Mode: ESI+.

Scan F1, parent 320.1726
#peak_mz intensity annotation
60.056 11
70.065 15 C4H8N+
85.040 13 C3H5N2O+
98.060 35 C5H8NO+
136.076 18 C8H10NO+
155.082 12 C7H11N2O2+
216.102 13 C13H14NO2+
233.129 48 C13H17N2O2+ (loss of C2H5N3O)
261.124 100 C14H17N2O3+ (loss of CH5N3)
320.172 32 C15H22N5O3+ precursor
Assignment: [M+H]+ of C15H21N5O3; a weak lead is N=C(N)NCCCC1NC(=O)C(Cc2ccc(O)cc2)NC1=O or something close to it. Confidence 0.51. RT = 1.2 min.
Candidates for C15H21N5O3 [M+H]+, with the chance of each: N=C(N)NCCCC1NC(=O)C(Cc2ccc(O)cc2)NC1=O 51% | none of these 49%

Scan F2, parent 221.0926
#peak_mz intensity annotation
82.029 4 C4H4NO+
94.065 10 C6H8N+
130.065 89 C9H8N+ (loss of C2H5NO3)
132.045 56 C8H6NO+ (loss of C3H7NO2)
148.076 4
157.076 33 C10H9N2+ (loss of CH2O2 + H2O)
158.060 100 C10H8NO+ (loss of CH5NO2)
175.087 74 C10H11N2O+ (loss of CH2O2)
221.093 3 C11H13N2O3+ precursor
Assignment: [M+H]+ of C11H12N2O3; best candidate, uncertain: Oxindolylalanine, NC(CC1C(=O)Nc2ccccc21)C(=O)O. Class: Indoles and derivatives. Confidence 0.54. RT = 1.4 min.
Candidates for C11H12N2O3 [M+H]+, with the chance of each: Oxindolylalanine, NC(CC1C(=O)Nc2ccccc21)C(=O)O 54% | O=C(O)C1CC2c3ccccc3NOC2N1 4% | 2-(3-amino-2-oxo-3,4-dihydro-1H-quinolin-4-yl)acetic acid, NC1C(=O)Nc2ccccc2C1CC(=O)O 4% | O=C(O)C1CC2(O)c3ccccc3NC2N1 3% | none of these 35%

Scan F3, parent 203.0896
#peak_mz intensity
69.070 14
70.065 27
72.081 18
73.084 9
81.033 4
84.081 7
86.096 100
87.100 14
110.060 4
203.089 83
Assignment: Small ions: 84.081 C5H10N+, 72.081 C4H10N+, 70.065 C4H8N+, 69.070 C5H9+. Commonly read as 70.065 (proline immonium), though other structures fit. No confident formula. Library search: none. RT = 1.3 min

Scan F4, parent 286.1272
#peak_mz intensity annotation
70.065 45 C4H8N+
113.021 38 C3H6NaO3+
154.084 43 C6H13NNaO2+
171.050 34
172.058 22 C5H11NNaO4+
196.095 100 C8H15NNaO3+ (loss of C3H6O3)
204.139 19
222.149 38
240.160 35
286.127 45 C11H21NNaO6+ precursor
Assignment: Best ion formula, uncertain: C11H21NNaO6+. This ion alone may not settle the call. Confidence 0.60. RT = 1.3 min

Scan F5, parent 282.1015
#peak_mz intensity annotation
56.050 56 C3H6N+
61.011 64 C2H5S+
75.026 36 C3H7S+
81.033 63 C5H5O+
104.053 33 C4H10NS+
133.032 100 C5H9O2S+
134.060 37 C8H8NO+
182.064 30 C9H12NOS+
200.074 38 C9H14NO2S+ (loss of CH6O4)
246.080 39 C10H16NO4S+ (loss of 2 H2O)
Assignment: C10H20NO6S+; most likely C10H19NO6S as [M+H]+. No structure assigned. Class: Carboxylic acids and derivatives. Confidence 0.83. RT = 1.0 min.
Candidates for C10H19NO6S [M+H]+, with the chance of each: CSCCC(NC(=O)C(O)CC(O)CO)C(=O)O (in silico) 13% | none of these 87%

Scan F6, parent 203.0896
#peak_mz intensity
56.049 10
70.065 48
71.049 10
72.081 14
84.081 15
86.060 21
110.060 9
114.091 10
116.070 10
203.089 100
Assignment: Small ions: 110.060 C6H8NO+, 86.060 C4H8NO+, 84.081 C5H10N+, 72.081 C4H10N+, 71.049 C4H7O+, 70.065 C4H8N+, 56.049 C3H6N+. Commonly read as 84.081 (lysine or pipecolate immonium), 70.065 (proline immonium), though other structures fit. No confident formula. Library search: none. RT = 1.0 min

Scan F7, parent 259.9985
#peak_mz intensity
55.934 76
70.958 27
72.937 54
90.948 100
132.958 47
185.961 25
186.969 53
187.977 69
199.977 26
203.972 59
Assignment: Reads as inorganic or metal-containing ion. Confidence 0.80. RT = 0.6 min

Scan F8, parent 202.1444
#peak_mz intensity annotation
55.054 32 C4H7+
69.070 43 C5H9+
70.065 48 C4H8N+
81.033 68 C5H5O+
83.049 31 C5H7O+
86.060 42 C4H8NO+
86.096 100 C5H12N+
130.123 30 C7H16NO+ (loss of C3H4O2)
142.123 43 C8H16NO+ (loss of C2H4O2)
156.175 78
Assignment: Best ion formula, uncertain: C10H20NO3+. Confidence 0.78. RT = 0.6 min

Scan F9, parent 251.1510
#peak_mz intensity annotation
72.081 6 C4H10N+
82.053 8
86.096 19 C5H12N+
87.100 12
110.071 100 C5H8N3+
111.075 58
112.078 15
178.134 9 C10H16N3+ (loss of C2H3NO2)
179.137 6
180.141 10
Assignment: Best ion formula, uncertain: C12H19N4O2+. Class: Carboxylic acids and derivatives. Confidence 0.82. RT = 1.4 min

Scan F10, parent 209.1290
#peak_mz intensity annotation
70.065 74 C4H8N+
72.081 23 C4H10N+
82.053 16
84.081 39 C5H10N+
87.044 16 C4H7O2+
95.060 21 C5H7N2+
110.071 100
125.071 44 C6H9N2O+ (loss of C5H8O)
136.087 15
209.129 28 C11H17N2O2+ precursor
Assignment: Ion formula C11H17N2O2+; adduct and structure open. This scan alone may not settle the call. Confidence 0.97. RT = 1.2 min

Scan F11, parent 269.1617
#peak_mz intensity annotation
70.065 100 C4H8N+
110.071 8 C5H8N3+
115.087 16 C5H11N2O+
127.087 41 C6H11N2O+
155.082 6 C7H11N2O2+
212.140 4
Assignment: [M+H]+ of C12H20N4O3; a weak lead is NCC(=O)N1CCCC1C(=O)N1CCCC1C(N)=O or something close to it. Confidence 0.50. RT = 1.1 min.
Candidates for C12H20N4O3 [M+H]+, with the chance of each: NCC(=O)N1CCCC1C(=O)N1CCCC1C(N)=O 50% | none of these 50%

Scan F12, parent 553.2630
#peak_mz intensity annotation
86.060 10 C4H8NO+
127.086 73 C6H11N2O+
155.081 26 C7H11N2O2+
229.119 100 C10H17N2O4+
250.119 10 C12H16N3O3+
268.130 14
325.152 13 C14H21N4O5+
399.189 17 C17H27N4O7+
422.205 11
553.262 18 C24H37N6O9+ precursor
Assignment: [M+H]+ of C24H36N6O9; a weak lead is NCC(=O)N1CCCC1C(=O)N1CC(O)CC1C(=O)NCC(=O)N1CCCC1C(=O)N1CC(O)CC1C(=O)O or something close to it. Confidence 0.55. RT = 1.3 min.
Candidates for C24H36N6O9 [M+H]+, with the chance of each: NCC(=O)N1CCCC1C(=O)N1CC(O)CC1C(=O)NCC(=O)N1CCCC1C(=O)N1CC(O)CC1C(=O)O 55% | none of these 45%

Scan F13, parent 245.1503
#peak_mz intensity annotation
68.049 8 C4H6N+
69.070 4
70.065 5 C4H8N+
86.060 44 C4H8NO+
86.096 90 C5H12N+
120.081 3
132.066 100 C5H10NO3+
Assignment: [M+H]+ of C11H20N2O4; probably CC(C)CC(N)C(=O)N1CC(O)CC1C(=O)O or a near isomer. Class: Carboxylic acids and derivatives. Confidence 0.70. RT = 1.3 min.
Candidates for C11H20N2O4 [M+H]+, with the chance of each: CC(C)CC(N)C(=O)N1CC(O)CC1C(=O)O 70% | isoleucyl-hydroxyproline, CCC(C)C(N)C(=O)N1CC(O)CC1C(=O)O 13% | none of these 17%

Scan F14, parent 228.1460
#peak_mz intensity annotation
60.056 14
70.065 81 C4H8N+
71.068 19
72.081 15 C4H10N+
86.060 15 C4H8NO+
98.060 38 C5H8NO+
99.055 22 C4H7N2O+
141.066 20 C6H9N2O2+ (loss of C3H9N3)
141.102 73 C7H13N2O+ (loss of C2H5N3O)
169.097 100 C8H13N2O2+ (loss of CH5N3)
Assignment: C9H18N5O2+; most likely C9H17N5O2 as [M+H]+. No structure assigned. Class: Carboxylic acids and derivatives. This scan alone may not settle the call. Confidence 0.92. RT = 0.9 min

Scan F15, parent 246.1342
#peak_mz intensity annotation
69.070 33 C5H9+
86.096 100 C5H12N+
87.032 51
87.100 31
98.096 44 C6H12N+
131.058 24
133.062 27
184.124 26
200.129 34 C10H18NO3+ (loss of CH2O2)
202.134 95
Assignment: Best ion formula, uncertain: C11H20NO5+. Confidence 0.83. RT = 1.3 min

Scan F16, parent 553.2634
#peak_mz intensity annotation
86.060 9 C4H8NO+
127.087 74 C6H11N2O+
155.082 25 C7H11N2O2+
229.119 100
250.119 11 C12H16N3O3+
268.133 13 C17H18NO2+
325.153 14
399.189 15
422.206 11
553.268 21 C24H37N6O9+ precursor
Assignment: [M+H]+ of C24H36N6O9; a weak lead is NCC(=O)N1CCCC1C(=O)N1CC(O)CC1C(=O)NCC(=O)N1CCCC1C(=O)N1CC(O)CC1C(=O)O or something close to it. Class: Carboxylic acids and derivatives. Confidence 0.55. RT = 1.3 min.
Candidates for C24H36N6O9 [M+H]+, with the chance of each: NCC(=O)N1CCCC1C(=O)N1CC(O)CC1C(=O)NCC(=O)N1CCCC1C(=O)N1CC(O)CC1C(=O)O 55% | none of these 45%

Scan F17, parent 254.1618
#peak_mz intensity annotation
70.065 21 C4H8N+
97.076 3
98.060 15 C5H8NO+
125.071 18 C6H9N2O+
166.134 5 C9H16N3+ (loss of C2H4N2O2)
167.118 29 C9H15N2O+ (loss of C2H5N3O)
194.129 24 C10H16N3O+ (loss of CH4N2O)
195.113 100 C10H15N2O2+ (loss of CH5N3)
237.135 2
254.162 21 C11H20N5O2+ precursor
Assignment: [M+H]+ of C11H19N5O2; a weak lead is Verpacamide A, NC(N)=NCCCC1NC(=O)C2CCCN2C1=O or something close to it. Class: Carboxylic acids and derivatives. Confidence 0.60. RT = 1.2 min.
Candidates for C11H19N5O2 [M+H]+, with the chance of each: Verpacamide A, NC(N)=NCCCC1NC(=O)C2CCCN2C1=O 60% | none of these 40%

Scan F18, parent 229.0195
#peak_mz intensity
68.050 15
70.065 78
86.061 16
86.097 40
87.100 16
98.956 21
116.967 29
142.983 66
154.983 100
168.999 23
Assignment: Losses from the precursor: C2H4O2 to 168.999. Candidate ion formulas, none certain: C8H10N2O2PS+ (score 0.11, explains 59%). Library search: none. RT = 0.6 min

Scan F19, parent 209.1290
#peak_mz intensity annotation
70.065 53 C4H8N+
72.081 62 C4H10N+
82.053 33
96.044 29 C5H6NO+
100.039 30 C4H6NO2+
110.071 100
114.091 72 C6H12NO+ (loss of C5H5NO)
135.023 27
136.087 33
150.092 50 C9H12NO+ (loss of C2H5NO)
Assignment: Ion formula C11H17N2O2+; adduct and structure open. This scan alone may not settle the call. Confidence 0.97. RT = 1.0 min

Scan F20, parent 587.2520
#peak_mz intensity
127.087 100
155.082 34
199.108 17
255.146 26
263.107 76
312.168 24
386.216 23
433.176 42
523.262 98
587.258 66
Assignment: Small ions: 155.082 C7H11N2O2+, 127.087 C6H11N2O+. No confident formula. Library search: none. RT = 1.2 min

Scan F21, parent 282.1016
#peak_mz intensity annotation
56.050 57 C3H6N+
61.011 59 C2H5S+
75.026 34 C3H7S+
81.034 59 C5H5O+
104.053 34 C4H10NS+
133.032 100 C5H9O2S+
134.060 36 C8H8NO+
182.064 29 C9H12NOS+
200.074 37 C9H14NO2S+ (loss of CH6O4)
246.080 38 C10H16NO4S+ (loss of 2 H2O)
Assignment: C10H20NO6S+; most likely C10H19NO6S as [M+H]+. No structure assigned. Class: Carboxylic acids and derivatives. Confidence 0.83. RT = 1.0 min.
Candidates for C10H19NO6S [M+H]+, with the chance of each: CSCCC(NC(=O)C(O)CC(O)CO)C(=O)O (in silico) 13% | none of these 87%

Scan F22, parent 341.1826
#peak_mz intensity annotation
70.065 100 C4H8N+
84.081 2
110.071 4
127.086 29 C6H11N2O+
155.081 14 C7H11N2O2+
187.108 49 C8H15N2O3+
244.130 11 C10H18N3O4+ (loss of C5H7NO)
Assignment: [M+H]+ of C15H24N4O5; probably CC(NC(=O)C1CCCN1C(=O)CNC(=O)C1CCCN1)C(=O)O or a near isomer. Class: Polypeptides. Confidence 0.76. RT = 1.0 min.
Candidates for C15H24N4O5 [M+H]+, with the chance of each: CC(NC(=O)C1CCCN1C(=O)CNC(=O)C1CCCN1)C(=O)O 76% | none of these 24%

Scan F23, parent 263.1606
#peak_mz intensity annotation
56.050 9 C3H6N+
70.065 100 C4H8N+
72.081 30 C4H10N+
96.044 11 C5H6NO+
114.091 98 C6H12NO+
125.071 8 C6H9N2O+
131.118 10 C6H15N2O+
150.091 35 C9H12NO+
199.108 8 C9H15N2O3+ (loss of C2H8O2)
209.129 34 C11H17N2O2+ (loss of 3 H2O)
Assignment: C11H23N2O5+; most likely C11H22N2O5 as [M+H]+. No structure assigned. Confidence 0.86. RT = 0.9 min

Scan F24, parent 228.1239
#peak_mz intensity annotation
55.934 24
68.049 50 C4H6N+
69.053 22
86.060 79 C4H8NO+
86.096 100 C5H12N+
87.063 37
87.100 74
114.055 26 C5H8NO2+
126.055 20 C6H8NO2+
182.118 31 C10H16NO2+ (loss of CH2O2)
Assignment: Best ion formula, uncertain: C11H18NO4+. Confidence 0.77. RT = 0.6 min

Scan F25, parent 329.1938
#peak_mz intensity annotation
70.065 100 C4H8N+
72.081 13 C4H10N+
86.060 25 C4H8NO+
118.086 12 C5H12NO2+
129.066 13 C5H9N2O2+
129.102 16 C6H13N2O+
132.066 61 C5H10NO3+
141.102 22 C7H13N2O+
145.097 11 C6H13N2O2+
175.119 16 C6H15N4O2+
Assignment: C13H25N6O4+; most likely C13H24N6O4 as [M+H]+. No structure assigned. Confidence 0.79. RT = 0.8 min.
Candidates for C13H24N6O4 [M+H]+, with the chance of each: H-Gly-Pro-Arg-OH, NCC(=O)N1CCCC1C(=O)NC(CCCN=C(N)N)C(=O)O 21% | prolylglycylarginine, NC(N)=NCCCC(NC(=O)CNC(=O)C1CCCN1)C(=O)O 12% | Arg-Pro-Gly, NC(N)=NCCCC(N)C(=O)N1CCCC1C(=O)NCC(=O)O 4% | none of these 63%

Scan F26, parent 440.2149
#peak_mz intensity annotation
70.065 79 C4H8N+
86.060 10 C4H8NO+
116.071 13 C5H10NO2+
127.087 100 C6H11N2O+
155.081 30 C7H11N2O2+
171.077 9 C7H11N2O3+
173.092 10 C7H13N2O3+
268.129 6 C12H18N3O4+
286.140 26 C12H20N3O5+
325.150 8 C14H21N4O5+
Assignment: [M+H]+ of C19H29N5O7; a weak lead is NCC(=O)N1CCCC1C(=O)N1CC(O)CC1C(=O)NCC(=O)N1CCCC1C(=O)O or something close to it. Confidence 0.70. RT = 1.5 min.
Candidates for C19H29N5O7 [M+H]+, with the chance of each: NCC(=O)N1CCCC1C(=O)N1CC(O)CC1C(=O)NCC(=O)N1CCCC1C(=O)O 70% | none of these 30%

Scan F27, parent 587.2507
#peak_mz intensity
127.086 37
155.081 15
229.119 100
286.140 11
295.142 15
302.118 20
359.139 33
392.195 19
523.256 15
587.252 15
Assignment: Small ions: 155.081 C7H11N2O2+. Candidate ion formulas, none certain: C32H35N4O7+ (score 0.08, explains 100%). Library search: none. RT = 0.9 min

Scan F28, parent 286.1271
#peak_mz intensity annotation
70.065 23 C4H8N+
113.021 32 C3H6NaO3+
154.084 40 C6H13NNaO2+
171.050 33
172.058 19 C5H11NNaO4+
188.105 7
196.095 100 C8H15NNaO3+ (loss of C3H6O3)
206.116 10 C10H17NNaO2+ (loss of CH4O4)
250.105 7
286.127 51 C11H21NNaO6+ precursor
Assignment: C11H21NNaO6+; most likely C11H21NO6 as [M+Na]+. No structure assigned. Class: Carboxylic acids and derivatives. Confidence 0.70. RT = 1.4 min

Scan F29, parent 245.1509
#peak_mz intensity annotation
68.049 8 C4H6N+
69.070 6 C5H9+
70.065 4 C4H8N+
86.060 45 C4H8NO+
86.096 94 C5H12N+
114.055 2
120.081 3
132.066 100 C5H10NO3+
Assignment: [M+H]+ of C11H20N2O4; a weak lead is CC(C)CC(N)C(=O)N1CC(O)CC1C(=O)O or something close to it. Confidence 0.70. RT = 1.4 min.
Candidates for C11H20N2O4 [M+H]+, with the chance of each: CC(C)CC(N)C(=O)N1CC(O)CC1C(=O)O 70% | isoleucyl-hydroxyproline, CCC(C)C(N)C(=O)N1CC(O)CC1C(=O)O 13% | none of these 17%

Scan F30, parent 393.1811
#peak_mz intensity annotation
72.081 71 C4H10N+
74.024 19 C2H4NO2+
75.026 16 C3H7S+
129.066 2
129.102 4
149.027 10 C5H9O3S+
166.053 100 C5H12NO3S+
183.113 2
201.123 7 C9H17N2O3+
265.122 13 C10H21N2O4S+
Assignment: Best ion formula, uncertain: C15H29N4O6S+. Confidence 0.85. RT = 0.9 min

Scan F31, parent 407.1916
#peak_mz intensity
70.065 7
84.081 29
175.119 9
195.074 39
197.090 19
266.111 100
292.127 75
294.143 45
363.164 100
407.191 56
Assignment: Small ions: 84.081 C5H10N+, 70.065 C4H8N+. Commonly read as 84.081 (lysine or pipecolate immonium), though other structures fit. No confident formula. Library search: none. RT = 1.5 min

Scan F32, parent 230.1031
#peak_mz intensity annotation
55.934 13
70.065 24 C4H8N+
72.937 11
81.033 27 C5H5O+
85.028 12 C4H5O2+
90.948 18
98.060 100 C5H8NO+
110.060 24 C6H8NO+
212.092 12 C10H14NO4+ (loss of H2O)
230.103 14 C10H16NO5+ precursor
Assignment: Best ion formula, uncertain: C10H16NO5+. Confidence 0.82. RT = 0.6 min

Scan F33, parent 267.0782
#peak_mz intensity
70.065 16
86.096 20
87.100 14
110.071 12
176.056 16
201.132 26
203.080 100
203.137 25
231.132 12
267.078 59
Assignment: Small ions: 86.096 C5H12N+, 70.065 C4H8N+. Commonly read as 86.096 (leucine or isoleucine immonium), 70.065 (proline immonium), though other structures fit. No confident formula. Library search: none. RT = 1.5 min

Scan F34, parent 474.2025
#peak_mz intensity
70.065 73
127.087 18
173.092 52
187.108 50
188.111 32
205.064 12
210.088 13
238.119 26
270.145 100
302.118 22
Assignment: Small ions: 173.092 C7H13N2O3+, 127.087 C6H11N2O+, 70.065 C4H8N+. Commonly read as 70.065 (proline immonium), though other structures fit. Candidate ion formulas, none certain: C27H28N3O5+ (score 0.28, explains 91%); C19H32N5O7S+ (score 0.14, explains 97%). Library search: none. RT = 1.4 min

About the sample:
Organism: Burkholderia
Instrument: Orbitrap ID-X
Preparation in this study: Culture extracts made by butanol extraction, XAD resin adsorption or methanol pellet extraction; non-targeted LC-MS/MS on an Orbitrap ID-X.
Run details: medium: 2S4G; extract: butanol; method: Orbitrap ID-X LC-MS/MS
Study: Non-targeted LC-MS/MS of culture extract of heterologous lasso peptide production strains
